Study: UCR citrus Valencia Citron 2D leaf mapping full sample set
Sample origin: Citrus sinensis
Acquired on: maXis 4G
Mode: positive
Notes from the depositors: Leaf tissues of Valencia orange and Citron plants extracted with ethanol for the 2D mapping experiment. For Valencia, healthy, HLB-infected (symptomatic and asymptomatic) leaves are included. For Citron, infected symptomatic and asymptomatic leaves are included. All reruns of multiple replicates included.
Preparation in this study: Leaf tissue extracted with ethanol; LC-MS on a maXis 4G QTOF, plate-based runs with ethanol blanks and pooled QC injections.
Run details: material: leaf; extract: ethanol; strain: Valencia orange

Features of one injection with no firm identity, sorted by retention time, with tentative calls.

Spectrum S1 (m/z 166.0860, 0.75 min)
(84.958 107) (103.058 99)
(120.080 1000)(C8H10N+) (121.091 73)
(140.040 107) (143.046 137)
(143.990 103) (151.029 107)
(162.003 124) (166.087 485)(precursor)
-> Tentatively Phenylalanine, NC(Cc1ccccc1)C(=O)O (C9H11NO2, [M+H]+). (p = 0.52).
Chance of each structure for C9H11NO2 [M+H]+: Phenylalanine, NC(Cc1ccccc1)C(=O)O 0.52 | something else 0.48

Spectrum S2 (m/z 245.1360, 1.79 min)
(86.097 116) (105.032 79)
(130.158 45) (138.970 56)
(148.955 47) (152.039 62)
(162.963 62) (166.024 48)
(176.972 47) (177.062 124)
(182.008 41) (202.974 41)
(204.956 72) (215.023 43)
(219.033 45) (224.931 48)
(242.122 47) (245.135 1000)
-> No confident match or formula.

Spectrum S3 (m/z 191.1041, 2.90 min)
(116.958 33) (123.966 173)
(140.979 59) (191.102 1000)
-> Tentative composition C10H16NaO2+.

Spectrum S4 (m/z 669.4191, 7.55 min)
(89.060 9)(C4H9O2+) (155.071 9)(C8H11O3+)
(171.059 21) (199.094 13)(C8H16NaO4+)
(234.197 7) (263.101 6)
(287.142 8) (347.168 12)
(365.722 8) (435.218 8)
(463.248 7)(C20H40NaO10+) (549.031 8)
(563.050 6) (597.315 12)
(605.395 7) (625.377 6)
(666.456 10) (669.418 1000)(precursor)
-> Tentative composition C34H62NaO11+. (p = 0.62).
Chance of each structure for C34H62O11 [M+Na]+: Oxtoxynol-10, CC(C)(C)CC(C)(C)c1ccc(OCCOCCOCCOCCOCCOCCOCCOCCOCCOCCO)cc1 0.31 | CC(C)(C)c1ccc(OCCOCCOCCOCCOCCOCCOCCOCCOCCOCCO)c(C(C)(C)C)c1 0.11 | CCCCCCCCc1ccc(OCCOCCOCCOCCOCCOCCOCCOCCOCCOCCO)cc1 0.05 | something else 0.53

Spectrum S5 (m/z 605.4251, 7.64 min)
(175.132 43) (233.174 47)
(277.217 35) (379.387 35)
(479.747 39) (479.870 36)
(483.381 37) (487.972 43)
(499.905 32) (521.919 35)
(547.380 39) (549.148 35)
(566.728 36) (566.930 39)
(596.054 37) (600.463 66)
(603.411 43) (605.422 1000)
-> Tentative composition C30H62NaO10+. This scan alone may not settle the call.

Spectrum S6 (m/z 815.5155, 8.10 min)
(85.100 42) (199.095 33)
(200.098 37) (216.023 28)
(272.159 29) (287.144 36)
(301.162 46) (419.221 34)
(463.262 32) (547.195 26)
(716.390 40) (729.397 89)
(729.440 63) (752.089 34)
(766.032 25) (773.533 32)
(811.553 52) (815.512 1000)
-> No annotation.

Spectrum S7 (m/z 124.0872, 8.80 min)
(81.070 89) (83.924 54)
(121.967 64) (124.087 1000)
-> Ion C6H10N3+, likely [M+H]+ of C6H9N3; structure open.

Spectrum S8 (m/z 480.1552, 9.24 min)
(167.053 168) (191.013 117)
(209.009 125) (223.063 1000)
(225.044 742) (265.029 113)
(267.000 184) (281.062 168)
(283.040 113) (284.037 141)(C15H10NO3S+)
(297.081 430) (298.089 250)
(299.068 738) (300.059 238)
(355.059 152) (371.103 137)
(372.100 145) (446.475 117)
-> Tentative composition C23H25F3N3O3S+. This ion alone may not settle the call. (p = 0.68)

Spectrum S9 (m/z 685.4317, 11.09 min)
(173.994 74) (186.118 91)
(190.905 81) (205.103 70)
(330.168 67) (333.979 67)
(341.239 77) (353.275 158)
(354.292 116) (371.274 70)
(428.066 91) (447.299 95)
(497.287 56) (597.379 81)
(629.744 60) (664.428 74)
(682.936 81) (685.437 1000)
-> Tentative composition C42H63NaO4P+. This ion alone may not settle the call.
